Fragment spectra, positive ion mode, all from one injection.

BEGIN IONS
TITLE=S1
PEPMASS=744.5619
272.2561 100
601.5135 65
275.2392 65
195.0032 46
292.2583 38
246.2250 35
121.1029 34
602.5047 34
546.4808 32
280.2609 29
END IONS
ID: Best ion formula, uncertain: C41H78NO10+. This scan alone may not settle the call. RT 7.9 min.

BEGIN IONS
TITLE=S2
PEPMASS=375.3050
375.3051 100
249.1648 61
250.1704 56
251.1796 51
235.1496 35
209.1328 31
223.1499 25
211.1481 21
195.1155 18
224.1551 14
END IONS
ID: Best ion formula, uncertain: C28H39+. This ion alone may not settle the call. Confidence 0.59. RT 8.0 min.
Peaks: 195.1155 C15H15+ | 209.1328 C16H17+ | 211.1481 C16H19+ | 223.1499 C17H19+ | 235.1496 C18H19+ | 249.1648 C19H21+ | 251.1796 C19H23+ | 375.3051 C28H39+ (precursor)

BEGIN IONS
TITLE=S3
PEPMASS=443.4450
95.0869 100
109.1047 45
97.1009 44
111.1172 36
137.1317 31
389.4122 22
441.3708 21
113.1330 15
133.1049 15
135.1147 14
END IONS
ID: Precursor loses 3 H2O to 389.4122. Low-mass fragments fit 113.1330 C8H17+, 111.1172 C8H15+, 97.1009 C7H13+. RT 8.0 min.

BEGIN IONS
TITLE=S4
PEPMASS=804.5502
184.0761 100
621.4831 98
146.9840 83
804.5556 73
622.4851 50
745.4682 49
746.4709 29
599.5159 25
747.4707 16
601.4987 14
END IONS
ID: Probably PC 38:7, C46H78NO8P, as [M+H]+. Confidence 0.74. RT 8.1 min.
Peaks: 146.9840 C4H4O4P+ | 184.0761 C12H10NO+ | 746.4709 C42H69NO8P+ | 804.5556 C46H79NO8P+ (precursor)

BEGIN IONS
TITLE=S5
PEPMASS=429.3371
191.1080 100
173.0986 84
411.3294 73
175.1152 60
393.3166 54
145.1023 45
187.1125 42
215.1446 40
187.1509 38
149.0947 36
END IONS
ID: Precursor loses 2 H2O to 393.3166. Low-mass fragments fit 145.1023 C11H13+. Tentative formulas, best first: C25H49O3S+, score 0.19. RT 8.2 min.

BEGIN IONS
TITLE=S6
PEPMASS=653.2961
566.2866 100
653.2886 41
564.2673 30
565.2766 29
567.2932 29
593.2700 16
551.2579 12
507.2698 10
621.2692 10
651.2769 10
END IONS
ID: Likely formula C37H40N4O7 ([M+H]+, ion C37H41N4O7+). RT 8.2 min.

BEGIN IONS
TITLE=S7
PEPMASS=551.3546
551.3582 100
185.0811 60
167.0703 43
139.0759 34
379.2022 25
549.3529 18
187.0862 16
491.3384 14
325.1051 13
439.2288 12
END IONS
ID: Likely formula C29H52O8 ([M+Na]+, ion C29H52NaO8+). This scan alone may not settle the call. Confidence 0.79. RT 8.2 min.
Peaks: 139.0759 C8H11O2+ | 167.0703 C9H11O3+ | 185.0811 C9H13O4+ | 439.2288 C21H36NaO8+ | 491.3384 C29H47O6+ | 551.3582 C29H52NaO8+ (precursor)

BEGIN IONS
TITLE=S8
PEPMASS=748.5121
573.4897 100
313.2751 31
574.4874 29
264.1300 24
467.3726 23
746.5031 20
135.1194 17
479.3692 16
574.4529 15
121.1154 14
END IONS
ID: Best ion formula, uncertain: C39H75NO10P+. RT 8.3 min.
Peaks: 313.2751 C19H37O3+ | 467.3726 C28H51O5+ | 479.3692 C29H51O5+ | 573.4897 C37H65O4+

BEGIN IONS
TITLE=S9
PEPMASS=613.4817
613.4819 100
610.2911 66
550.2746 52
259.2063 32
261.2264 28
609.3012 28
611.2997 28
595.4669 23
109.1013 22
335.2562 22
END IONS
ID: Best ion formula, uncertain: C39H65O5+. Much of the strong signal is not assigned to this ion. RT 8.3 min.

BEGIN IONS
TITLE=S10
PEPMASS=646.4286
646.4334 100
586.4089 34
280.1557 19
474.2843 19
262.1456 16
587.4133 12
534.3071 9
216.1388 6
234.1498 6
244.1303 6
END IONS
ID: Best ion formula, uncertain: C35H61NNaO8+. Confidence 0.69. RT 8.4 min.
Peaks: 216.1388 C14H18NO+ | 234.1498 C14H20NO2+ | 244.1303 C13H19NNaO2+ | 262.1456 C15H20NO3+ | 280.1557 C15H22NO4+ | 474.2843 C25H41NNaO6+ | 534.3071 C27H45NNaO8+ | 646.4334 C35H61NNaO8+ (precursor)

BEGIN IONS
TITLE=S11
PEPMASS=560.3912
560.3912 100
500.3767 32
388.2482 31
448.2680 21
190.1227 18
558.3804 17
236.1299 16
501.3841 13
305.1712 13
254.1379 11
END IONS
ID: Likely formula C31H55NO6 ([M+Na]+, ion C31H55NNaO6+). Confidence 0.79. RT 8.4 min.
Peaks: 190.1227 C12H16NO+ | 236.1299 C13H18NO3+ | 305.1712 C16H26NaO4+ | 388.2482 C21H35NNaO4+ | 448.2680 C23H39NNaO6+ | 500.3767 C31H50NO4+ | 560.3912 C31H55NNaO6+ (precursor)

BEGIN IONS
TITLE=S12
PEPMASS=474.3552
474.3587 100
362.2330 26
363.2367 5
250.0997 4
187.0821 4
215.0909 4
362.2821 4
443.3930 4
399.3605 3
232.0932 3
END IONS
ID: Best ion formula, uncertain: C27H49NNaO4+. This ion alone may not settle the call. Confidence 0.74. RT 8.4 min.
Peaks: 232.0932 C11H15NNaO3+ | 362.2330 C19H33NNaO4+ | 399.3605 C26H48NaO+ | 474.3587 C27H49NNaO4+ (precursor)

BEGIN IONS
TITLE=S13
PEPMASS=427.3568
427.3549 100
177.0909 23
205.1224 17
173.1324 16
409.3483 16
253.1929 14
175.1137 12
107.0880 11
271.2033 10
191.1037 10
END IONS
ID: The ion is C29H47O2+. RT 8.5 min.

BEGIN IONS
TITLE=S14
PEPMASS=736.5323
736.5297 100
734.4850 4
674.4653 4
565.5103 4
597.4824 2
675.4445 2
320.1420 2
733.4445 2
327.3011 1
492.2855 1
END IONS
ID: Best ion formula, uncertain: C40H75NNaO9+. This ion alone may not settle the call. Confidence 0.81. RT 8.7 min.

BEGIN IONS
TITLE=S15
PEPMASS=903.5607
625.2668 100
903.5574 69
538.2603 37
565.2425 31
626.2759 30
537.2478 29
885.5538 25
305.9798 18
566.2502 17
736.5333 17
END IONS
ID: Best ion formula, uncertain: C55H75N4O7+. The call may need more than this one scan. Confidence 0.68. RT 8.7 min.
Chance of each structure for C55H74N4O7 [M+H]+: C=Cc1c(C)c2cc3nc(c4c5nc(cc6[nH]c(cc1[nH]2)c(C)c6CC)C(C)=C5C(=O)OC4(O)C(=O)OC)C(CCC(=O)OCC=C(C)CCCC(C)CCCC(C)CCCC(C)C)C3C (0.11) | none of these (0.89)
Peaks: 537.2478 C32H33N4O4+ | 538.2603 C34H36NO5+ | 565.2425 C33H33N4O5+ | 566.2502 C35H36NO6+ | 625.2668 C35H37N4O7+ | 736.5333 C49H70NO4+ | 885.5538 C55H73N4O6+ | 903.5574 C55H75N4O7+ (precursor)

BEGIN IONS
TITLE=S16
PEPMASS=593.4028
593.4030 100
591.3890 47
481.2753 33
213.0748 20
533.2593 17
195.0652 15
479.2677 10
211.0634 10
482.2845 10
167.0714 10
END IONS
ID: The ion is C32H58NaO8+. This scan alone may not settle the call. Confidence 0.91. RT 8.7 min.
Peaks: 167.0714 C9H11O3+ | 195.0652 C10H11O4+ | 481.2753 C24H42NaO8+ | 593.4030 C32H58NaO8+ (precursor)

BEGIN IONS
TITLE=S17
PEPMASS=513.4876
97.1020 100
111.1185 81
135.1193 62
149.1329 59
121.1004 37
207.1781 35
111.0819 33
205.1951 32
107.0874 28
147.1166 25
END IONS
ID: Best ion formula, uncertain: C32H65O4+. This scan alone may not settle the call. Much of the strong signal is not assigned to this ion. RT 8.7 min.

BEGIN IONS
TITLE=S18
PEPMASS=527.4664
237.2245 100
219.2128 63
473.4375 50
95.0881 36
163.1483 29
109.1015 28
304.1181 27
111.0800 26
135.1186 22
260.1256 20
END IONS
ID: Best ion formula, uncertain: C32H63O5+. Much of the strong signal is not assigned to this ion. RT 8.7 min.

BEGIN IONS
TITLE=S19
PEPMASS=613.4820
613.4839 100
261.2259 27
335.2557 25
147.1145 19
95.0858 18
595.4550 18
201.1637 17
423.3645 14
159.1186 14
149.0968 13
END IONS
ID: Best ion formula, uncertain: C39H65O5+. RT 8.8 min.

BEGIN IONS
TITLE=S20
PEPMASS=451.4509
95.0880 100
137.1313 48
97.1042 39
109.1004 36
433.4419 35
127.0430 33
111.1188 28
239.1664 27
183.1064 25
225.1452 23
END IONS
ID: Best ion formula, uncertain: C30H59O2+. Much of the strong signal is not assigned to this ion. RT 8.8 min.

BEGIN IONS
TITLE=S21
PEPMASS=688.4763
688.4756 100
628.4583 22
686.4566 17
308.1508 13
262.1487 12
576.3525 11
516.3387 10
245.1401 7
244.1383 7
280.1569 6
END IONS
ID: Precursor loses C2H4O2 to 628.4583. RT 8.9 min.

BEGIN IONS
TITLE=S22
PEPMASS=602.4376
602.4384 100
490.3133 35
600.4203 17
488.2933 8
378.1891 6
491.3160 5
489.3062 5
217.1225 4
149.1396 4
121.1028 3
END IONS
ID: Best ion formula, uncertain: C34H61NNaO6+. Confidence 0.57. RT 8.9 min.
Peaks: 217.1225 C14H17O2+ | 378.1891 C18H29NNaO6+ | 490.3133 C26H45NNaO6+ | 602.4384 C34H61NNaO6+ (precursor)

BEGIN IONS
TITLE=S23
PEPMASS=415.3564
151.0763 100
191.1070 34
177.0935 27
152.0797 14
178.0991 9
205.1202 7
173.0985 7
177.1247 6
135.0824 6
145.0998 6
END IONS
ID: The ion is C28H47O2+. This scan alone may not settle the call. Confidence 0.97. RT 8.9 min.
Chance of each structure for C28H46O2 [M+H]+: CC(C)=CCCC(C)CCCC(C)CCCC1(C)CCc2cc(O)c(C)c(C)c2O1 (0.14) | CC(C)=CCCC(C)CCCC(C)CCCC1(C)CCc2c(C)c(O)cc(C)c2O1 (0.06) | none of these (0.80)
Peaks: 145.0998 C11H13+ | 151.0763 C9H11O2+ | 191.1070 C12H15O2+

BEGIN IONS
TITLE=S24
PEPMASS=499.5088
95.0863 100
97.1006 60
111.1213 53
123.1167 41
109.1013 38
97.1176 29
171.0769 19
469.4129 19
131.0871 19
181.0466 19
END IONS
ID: Low-mass fragments fit 123.1167 C9H15+, 109.1013 C8H13+, 97.1006 C7H13+, 95.0863 C7H11+. RT 8.9 min.

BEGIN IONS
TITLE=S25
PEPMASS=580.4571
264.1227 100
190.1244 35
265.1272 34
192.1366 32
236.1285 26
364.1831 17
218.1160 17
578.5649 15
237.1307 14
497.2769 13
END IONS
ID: Best ion formula, uncertain: C34H62NO6+. This ion alone may not settle the call. Confidence 0.51. RT 8.9 min.
Peaks: 192.1366 C12H18NO+ | 218.1160 C13H16NO2+ | 236.1285 C13H18NO3+ | 264.1227 C14H18NO4+

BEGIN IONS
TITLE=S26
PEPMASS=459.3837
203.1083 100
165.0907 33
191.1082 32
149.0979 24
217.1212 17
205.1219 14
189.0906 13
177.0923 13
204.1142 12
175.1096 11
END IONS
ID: The ion is C30H51O3+. This scan alone may not settle the call. RT 9.0 min.

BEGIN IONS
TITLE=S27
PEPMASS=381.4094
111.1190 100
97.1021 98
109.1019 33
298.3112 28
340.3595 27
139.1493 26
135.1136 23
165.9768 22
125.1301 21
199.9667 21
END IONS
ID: Low-mass fragments fit 139.1493 C10H19+, 109.1019 C8H13+, 97.1021 C7H13+. RT 9.0 min.

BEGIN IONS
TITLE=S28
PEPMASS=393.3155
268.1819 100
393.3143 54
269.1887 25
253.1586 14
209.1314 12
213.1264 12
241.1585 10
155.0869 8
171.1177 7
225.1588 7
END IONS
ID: Tentative formulas, best first: C28H41O+, score 0.74. Under C28H41O+: fragment formulas: 269.1887 C19H25O+, 253.1586 C18H21O+, 241.1585 C17H21O+, 213.1264 C15H17O+, 209.1314 C16H17+, 171.1177 C13H15+. RT 9.0 min.

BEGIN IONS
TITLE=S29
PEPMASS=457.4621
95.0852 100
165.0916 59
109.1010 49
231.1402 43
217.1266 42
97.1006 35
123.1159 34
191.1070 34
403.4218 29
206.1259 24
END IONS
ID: Low-mass fragments fit 109.1010 C8H13+, 97.1006 C7H13+, 95.0852 C7H11+. Tentative formulas, best first: C29H61O3+, score 0.45. RT 9.0 min.

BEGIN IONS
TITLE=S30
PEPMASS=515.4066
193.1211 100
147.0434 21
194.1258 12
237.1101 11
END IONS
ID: Best ion formula, uncertain: C33H55O4+. This scan alone may not settle the call. Confidence 0.83. RT 9.1 min.
Peaks: 147.0434 C9H7O2+ | 193.1211 C12H17O2+ | 237.1101 C13H17O4+

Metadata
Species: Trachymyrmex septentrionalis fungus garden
Instrument: maXis
Extract: dichloromethane-methanol 2:1
Material: fungus garden
Latitude and longitude as deposited: 35.88 N, 78.76 W
Method: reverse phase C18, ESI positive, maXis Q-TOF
Data set: IIN - Fungus-growing T. septentrionalis Gardens Extracts LC-MS/MS
